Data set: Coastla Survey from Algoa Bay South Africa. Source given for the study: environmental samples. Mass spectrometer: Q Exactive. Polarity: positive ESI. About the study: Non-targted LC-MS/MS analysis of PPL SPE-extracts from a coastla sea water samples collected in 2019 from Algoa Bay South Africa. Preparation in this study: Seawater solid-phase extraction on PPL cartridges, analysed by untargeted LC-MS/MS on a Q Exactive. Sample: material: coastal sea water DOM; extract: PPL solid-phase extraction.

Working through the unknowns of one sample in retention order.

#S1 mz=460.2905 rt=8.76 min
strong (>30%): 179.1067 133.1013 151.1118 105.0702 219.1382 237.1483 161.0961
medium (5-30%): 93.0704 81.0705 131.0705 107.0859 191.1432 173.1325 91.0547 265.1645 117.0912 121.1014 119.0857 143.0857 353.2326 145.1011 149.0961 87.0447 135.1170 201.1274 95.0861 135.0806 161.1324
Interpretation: Likely formula C23H38O8 ([M+NH4]+, ion C23H42NO8+). Estimated probability 0.89.
Peak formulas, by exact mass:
353.2326 C20H33O5+
265.1645 C12H25O6+
237.1483 C14H21O3+
219.1382 C14H19O2+
201.1274 C14H17O+
191.1432 C13H19O+
179.1067 C11H15O2+
173.1325 C13H17+
161.1324 C12H17+
161.0961 C11H13O+
151.1118 C10H15O+
149.0961 C10H13O+
145.1011 C11H13+
143.0857 C11H11+
135.1170 C10H15+
135.0806 C9H11O+
133.1013 C10H13+
131.0705 C6H11O3+
121.1014 C9H13+
119.0857 C9H11+
117.0912 C6H13O2+
107.0859 C8H11+
105.0702 C8H9+
95.0861 C7H11+
93.0704 C7H9+
91.0547 C7H7+
87.0447 C4H7O2+
81.0705 C6H9+

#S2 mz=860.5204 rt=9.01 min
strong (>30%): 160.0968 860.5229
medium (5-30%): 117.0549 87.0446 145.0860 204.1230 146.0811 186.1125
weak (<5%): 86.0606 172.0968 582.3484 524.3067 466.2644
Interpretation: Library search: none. No confident formula. Low-mass fragments fit 160.0968 C7H14NO3+, 146.0811 C6H12NO3+, 145.0860 C7H13O3+, 117.0549 C5H9O3+, 87.0446 C4H7O2+.

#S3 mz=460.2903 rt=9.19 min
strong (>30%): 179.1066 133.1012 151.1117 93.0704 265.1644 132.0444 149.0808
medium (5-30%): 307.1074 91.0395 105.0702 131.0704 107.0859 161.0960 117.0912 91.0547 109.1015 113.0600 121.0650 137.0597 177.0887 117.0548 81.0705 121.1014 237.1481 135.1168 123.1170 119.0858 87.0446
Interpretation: Tentative composition C23H42NO8+. Estimated probability 0.52.
Peak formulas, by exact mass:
265.1644 C12H25O6+
237.1481 C14H21O3+
179.1066 C11H15O2+
161.0960 C11H13O+
151.1117 C10H15O+
149.0808 C6H13O4+
137.0597 C8H9O2+
135.1168 C10H15+
133.1012 C10H13+
131.0704 C6H11O3+
123.1170 C9H15+
121.1014 C9H13+
121.0650 C8H9O+
119.0858 C9H11+
117.0912 C6H13O2+
117.0548 C5H9O3+
113.0600 C6H9O2+
109.1015 C8H13+
107.0859 C8H11+
105.0702 C8H9+
93.0704 C7H9+
91.0547 C7H7+
91.0395 C3H7O3+
87.0446 C4H7O2+
81.0705 C6H9+

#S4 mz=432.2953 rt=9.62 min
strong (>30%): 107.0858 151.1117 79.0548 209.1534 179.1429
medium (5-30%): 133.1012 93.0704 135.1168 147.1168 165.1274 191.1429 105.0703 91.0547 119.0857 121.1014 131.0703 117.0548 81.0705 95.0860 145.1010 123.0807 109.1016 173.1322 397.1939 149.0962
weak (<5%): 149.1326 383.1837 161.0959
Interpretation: Tentative composition C22H42NO7+. Estimated probability 0.80.
Peak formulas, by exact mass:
209.1534 C13H21O2+
191.1429 C13H19O+
179.1429 C12H19O+
173.1322 C13H17+
165.1274 C11H17O+
161.0959 C11H13O+
151.1117 C10H15O+
149.1326 C11H17+
149.0962 C10H13O+
147.1168 C11H15+
145.1010 C11H13+
135.1168 C10H15+
133.1012 C10H13+
131.0703 C6H11O3+
123.0807 C8H11O+
121.1014 C9H13+
119.0857 C9H11+
117.0548 C5H9O3+
109.1016 C8H13+
107.0858 C8H11+
105.0703 C8H9+
95.0860 C7H11+
93.0704 C7H9+
91.0547 C7H7+
81.0705 C6H9+
79.0548 C6H7+

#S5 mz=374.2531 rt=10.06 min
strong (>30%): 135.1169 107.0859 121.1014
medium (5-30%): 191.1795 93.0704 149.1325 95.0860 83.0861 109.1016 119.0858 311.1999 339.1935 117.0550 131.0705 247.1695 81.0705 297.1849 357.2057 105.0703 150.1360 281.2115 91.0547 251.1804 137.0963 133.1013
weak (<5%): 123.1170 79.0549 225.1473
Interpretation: Tentative composition C19H36NO6+. Estimated probability 0.63.
Peak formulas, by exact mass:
281.2115 C17H29O3+ (C2H7NO3 lost)
247.1695 C16H23O2+
191.1795 C14H23+
149.1325 C11H17+
137.0963 C9H13O+
135.1169 C10H15+
133.1013 C10H13+
131.0705 C6H11O3+
123.1170 C9H15+
121.1014 C9H13+
119.0858 C9H11+
117.0550 C5H9O3+
109.1016 C8H13+
107.0859 C8H11+
105.0703 C8H9+
95.0860 C7H11+
93.0704 C7H9+
91.0547 C7H7+
83.0861 C6H11+
81.0705 C6H9+
79.0549 C6H7+

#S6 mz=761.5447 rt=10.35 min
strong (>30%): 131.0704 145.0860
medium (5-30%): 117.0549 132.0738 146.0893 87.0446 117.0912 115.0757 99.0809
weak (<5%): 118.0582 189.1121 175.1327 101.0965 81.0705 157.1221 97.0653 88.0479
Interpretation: Tentative composition C37H78NO14+. The selected precursor is its M+1 isotope peak. Estimated probability 0.74.

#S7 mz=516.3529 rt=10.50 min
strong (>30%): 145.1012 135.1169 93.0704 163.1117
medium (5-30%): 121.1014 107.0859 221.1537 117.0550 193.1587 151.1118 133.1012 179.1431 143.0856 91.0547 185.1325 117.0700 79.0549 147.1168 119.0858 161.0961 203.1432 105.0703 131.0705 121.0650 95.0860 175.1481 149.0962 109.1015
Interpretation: Likely formula C27H46O8 ([M+NH4]+, ion C27H50NO8+). Estimated probability 0.86.
Peak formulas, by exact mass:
221.1537 C14H21O2+
203.1432 C14H19O+
193.1587 C13H21O+
185.1325 C14H17+
179.1431 C12H19O+
175.1481 C13H19+
163.1117 C11H15O+
161.0961 C11H13O+
151.1118 C10H15O+
149.0962 C10H13O+
147.1168 C11H15+
145.1012 C11H13+
143.0856 C11H11+
135.1169 C10H15+
133.1012 C10H13+
131.0705 C6H11O3+
121.1014 C9H13+
121.0650 C8H9O+
119.0858 C9H11+
117.0700 C9H9+
117.0550 C5H9O3+
109.1015 C8H13+
107.0859 C8H11+
105.0703 C8H9+
95.0860 C7H11+
93.0704 C7H9+
91.0547 C7H7+
79.0549 C6H7+

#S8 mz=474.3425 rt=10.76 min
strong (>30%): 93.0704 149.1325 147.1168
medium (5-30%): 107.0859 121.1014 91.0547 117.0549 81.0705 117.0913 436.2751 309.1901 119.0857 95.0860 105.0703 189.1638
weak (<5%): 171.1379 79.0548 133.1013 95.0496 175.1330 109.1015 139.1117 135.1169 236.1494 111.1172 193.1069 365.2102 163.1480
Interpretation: Tentative composition C25H48NO7+. Estimated probability 0.65.
Peak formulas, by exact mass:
309.1901 C14H29O7+
189.1638 C14H21+
175.1330 C9H19O3+
171.1379 C10H19O2+
149.1325 C11H17+
147.1168 C11H15+
133.1013 C10H13+
121.1014 C9H13+
119.0857 C9H11+
117.0913 C6H13O2+
117.0549 C5H9O3+
107.0859 C8H11+
105.0703 C8H9+
95.0860 C7H11+
95.0496 C6H7O+
93.0704 C7H9+
91.0547 C7H7+
81.0705 C6H9+
79.0548 C6H7+

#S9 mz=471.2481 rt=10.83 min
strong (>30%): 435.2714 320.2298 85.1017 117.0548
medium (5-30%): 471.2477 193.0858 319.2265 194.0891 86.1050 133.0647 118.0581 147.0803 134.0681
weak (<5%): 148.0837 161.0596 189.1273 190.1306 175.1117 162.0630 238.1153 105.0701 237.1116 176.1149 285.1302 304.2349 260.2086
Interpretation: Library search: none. No confident formula. Losses from the precursor: HCl to 435.2714. Low-mass fragments fit 117.0548 C5H9O3+, 85.1017 C6H13+.

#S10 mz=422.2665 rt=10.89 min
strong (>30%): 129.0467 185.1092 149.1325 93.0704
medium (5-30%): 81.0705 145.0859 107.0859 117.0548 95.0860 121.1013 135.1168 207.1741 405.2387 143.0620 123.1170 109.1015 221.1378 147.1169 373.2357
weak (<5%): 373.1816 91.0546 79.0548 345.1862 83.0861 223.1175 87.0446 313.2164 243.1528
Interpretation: Tentative composition C21H41ClNO5+. Another ion of the same compound would help confirm this. Estimated probability 0.65.
Peak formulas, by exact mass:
207.1741 C14H23O+
185.1092 C11H18Cl+
149.1325 C11H17+
147.1169 C11H15+
145.0859 C7H13O3+
143.0620 C8H12Cl+
135.1168 C10H15+
129.0467 C7H10Cl+
123.1170 C9H15+
121.1013 C9H13+
117.0548 C5H9O3+
109.1015 C8H13+
107.0859 C8H11+
95.0860 C7H11+
93.0704 C7H9+
91.0546 C7H7+
81.0705 C6H9+
79.0548 C6H7+

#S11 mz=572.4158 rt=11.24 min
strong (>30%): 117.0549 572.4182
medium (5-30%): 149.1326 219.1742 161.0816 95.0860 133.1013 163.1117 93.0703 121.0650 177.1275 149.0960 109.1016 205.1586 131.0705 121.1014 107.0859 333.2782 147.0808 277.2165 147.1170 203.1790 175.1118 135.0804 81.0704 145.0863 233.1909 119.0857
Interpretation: Likely formula C31H54O8 ([M+NH4]+, ion C31H58NO8+). Estimated probability 0.72.
Peak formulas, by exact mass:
572.4182 C31H58NO8+ (precursor)
333.2782 C22H37O2+
277.2165 C18H29O2+
233.1909 C16H25O+
219.1742 C15H23O+
205.1586 C14H21O+
203.1790 C15H23+
177.1275 C12H17O+
175.1118 C12H15O+
163.1117 C11H15O+
161.0816 C7H13O4+
149.1326 C11H17+
149.0960 C10H13O+
147.1170 C11H15+
147.0808 C10H11O+
145.0863 C7H13O3+
135.0804 C9H11O+
133.1013 C10H13+
131.0705 C6H11O3+
121.1014 C9H13+
121.0650 C8H9O+
119.0857 C9H11+
117.0549 C5H9O3+
109.1016 C8H13+
107.0859 C8H11+
95.0860 C7H11+
93.0703 C7H9+
81.0704 C6H9+

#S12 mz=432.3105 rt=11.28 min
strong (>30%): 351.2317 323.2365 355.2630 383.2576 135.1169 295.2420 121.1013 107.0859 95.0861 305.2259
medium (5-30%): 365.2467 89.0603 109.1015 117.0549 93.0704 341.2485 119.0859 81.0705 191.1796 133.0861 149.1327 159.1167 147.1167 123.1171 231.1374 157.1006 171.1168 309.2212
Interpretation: Likely formula C26H38O4 ([M+NH4]+, ion C26H42NO4+). Estimated probability 0.86.
Peak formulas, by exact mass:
383.2576 C25H35O3+ (CH7NO lost)
365.2467 C25H33O2+ (CH9NO2 lost)
355.2630 C24H35O2+ (C2H7NO2 lost)
351.2317 C24H31O2+ (C2H11NO2 lost)
341.2485 C23H33O2+ (C3H9NO2 lost)
323.2365 C23H31O+
305.2259 C23H29+
295.2420 C22H31+
231.1374 C15H19O2+
191.1796 C14H23+
171.1168 C13H15+
159.1167 C12H15+
157.1006 C12H13+
149.1327 C11H17+
147.1167 C11H15+
135.1169 C10H15+
123.1171 C9H15+
121.1013 C9H13+
119.0859 C9H11+
117.0549 C5H9O3+
109.1015 C8H13+
107.0859 C8H11+
95.0861 C7H11+
93.0704 C7H9+
81.0705 C6H9+

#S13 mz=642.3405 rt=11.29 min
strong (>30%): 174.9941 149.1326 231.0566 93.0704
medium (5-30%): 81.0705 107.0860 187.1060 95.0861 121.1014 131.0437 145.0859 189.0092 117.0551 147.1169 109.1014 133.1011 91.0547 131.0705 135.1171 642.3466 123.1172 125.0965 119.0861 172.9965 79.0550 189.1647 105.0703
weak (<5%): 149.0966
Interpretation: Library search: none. No confident formula. Low-mass fragments fit 149.1326 C11H17+, 147.1169 C11H15+, 145.0859 C7H13O3+, 135.1171 C10H15+, 133.1011 C10H13+, 131.0705 C6H11O3+, 125.0965 C8H13O+, 123.1172 C9H15+, 121.1014 C9H13+, 119.0861 C9H11+, 117.0551 C5H9O3+, 109.1014 C8H13+, 107.0860 C8H11+, 105.0703 C8H9+, 95.0861 C7H11+, 93.0704 C7H9+, 91.0547 C7H7+.

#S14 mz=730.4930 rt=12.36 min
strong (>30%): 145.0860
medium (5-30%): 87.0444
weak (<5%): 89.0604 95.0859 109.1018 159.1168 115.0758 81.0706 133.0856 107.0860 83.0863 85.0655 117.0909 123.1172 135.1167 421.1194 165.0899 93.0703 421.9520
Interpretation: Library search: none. Tentative formulas, best first: C39H72NO9S+, score 0.22. Low-mass fragments fit 145.0860 C7H13O3+, 87.0444 C4H7O2+.

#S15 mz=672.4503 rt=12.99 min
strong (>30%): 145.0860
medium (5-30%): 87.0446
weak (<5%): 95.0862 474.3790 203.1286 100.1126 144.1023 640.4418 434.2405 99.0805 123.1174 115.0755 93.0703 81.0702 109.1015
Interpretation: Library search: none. No confident formula. Low-mass fragments fit 145.0860 C7H13O3+, 87.0446 C4H7O2+.

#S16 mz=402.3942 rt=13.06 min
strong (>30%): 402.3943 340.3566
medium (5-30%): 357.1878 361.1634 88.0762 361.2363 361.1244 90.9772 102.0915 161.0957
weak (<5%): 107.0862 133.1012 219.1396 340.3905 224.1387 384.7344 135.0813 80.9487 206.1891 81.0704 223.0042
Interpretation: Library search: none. No confident formula. Low-mass fragments fit 161.0957 C11H13O+, 133.1012 C10H13+, 102.0915 C5H12NO+, 88.0762 C4H10NO+, 81.0704 C6H9+.

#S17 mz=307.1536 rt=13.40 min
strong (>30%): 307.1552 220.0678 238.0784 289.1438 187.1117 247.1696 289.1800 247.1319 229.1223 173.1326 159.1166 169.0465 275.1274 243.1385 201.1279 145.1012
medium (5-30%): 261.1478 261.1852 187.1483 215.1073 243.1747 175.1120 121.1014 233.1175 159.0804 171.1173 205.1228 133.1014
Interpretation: Ion formula C17H23O5+; adduct and structure open. Estimated probability 1.00.
Peak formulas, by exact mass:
307.1552 C17H23O5+ (precursor)
289.1438 C17H21O4+ (H2O lost)
275.1274 C16H19O4+ (CH4O lost)
261.1478 C16H21O3+ (CH2O2 lost)
243.1385 C16H19O2+ (CH2O2 + H2O lost)
233.1175 C14H17O3+ (C3H6O2 lost)
229.1223 C15H17O2+ (C2H6O3 lost)
215.1073 C14H15O2+ (C3H8O3 lost)
205.1228 C13H17O2+
201.1279 C14H17O+
187.1483 C14H19+
187.1117 C13H15O+
175.1120 C12H15O+
173.1326 C13H17+
171.1173 C13H15+
159.1166 C12H15+
159.0804 C11H11O+
145.1012 C11H13+
133.1014 C10H13+
121.1014 C9H13+

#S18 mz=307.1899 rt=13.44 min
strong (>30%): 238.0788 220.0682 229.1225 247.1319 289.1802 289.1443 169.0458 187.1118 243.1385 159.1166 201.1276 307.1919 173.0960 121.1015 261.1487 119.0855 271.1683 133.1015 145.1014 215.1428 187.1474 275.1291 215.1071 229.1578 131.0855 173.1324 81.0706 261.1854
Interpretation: Tentative composition C18H27O4+. Estimated probability 0.87.
Peak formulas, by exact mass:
307.1919 C18H27O4+ (precursor)
289.1802 C18H25O3+ (H2O lost)
261.1854 C17H25O2+ (CH2O2 lost)
261.1487 C16H21O3+ (C2H6O lost)
243.1385 C16H19O2+ (C2H8O2 lost)
229.1225 C15H17O2+ (C3H10O2 lost)
215.1428 C15H19O+ (C3H8O3 lost)
201.1276 C14H17O+
187.1474 C14H19+
187.1118 C13H15O+
173.1324 C13H17+
173.0960 C12H13O+
159.1166 C12H15+
145.1014 C11H13+
133.1015 C10H13+
131.0855 C10H11+
121.1015 C9H13+
119.0855 C9H11+
81.0706 C6H9+

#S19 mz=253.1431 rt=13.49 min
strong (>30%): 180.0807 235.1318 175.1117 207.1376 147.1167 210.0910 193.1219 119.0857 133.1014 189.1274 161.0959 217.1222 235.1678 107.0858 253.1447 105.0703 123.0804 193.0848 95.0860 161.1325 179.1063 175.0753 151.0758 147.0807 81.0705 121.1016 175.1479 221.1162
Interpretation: Likely formula C14H20O4 ([M+H]+, ion C14H21O4+). Estimated probability 0.80.
Peak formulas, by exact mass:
253.1447 C14H21O4+ (precursor)
217.1222 C14H17O2+ (2 H2O lost)
207.1376 C13H19O2+ (CH2O2 lost)
193.1219 C12H17O2+ (C2H4O2 lost)
189.1274 C13H17O+ (CH2O2 + H2O lost)
179.1063 C11H15O2+ (C3H6O2 lost)
175.1479 C13H19+ (CH2O4 lost)
175.1117 C12H15O+ (C2H6O3 lost)
175.0753 C11H11O2+ (C3H10O2 lost)
161.1325 C12H17+ (C2H4O4 lost)
161.0959 C11H13O+ (C3H8O3 lost)
151.0758 C9H11O2+
147.1167 C11H15+
147.0807 C10H11O+
133.1014 C10H13+
123.0804 C8H11O+
121.1016 C9H13+
119.0857 C9H11+
107.0858 C8H11+
105.0703 C8H9+
95.0860 C7H11+
81.0705 C6H9+
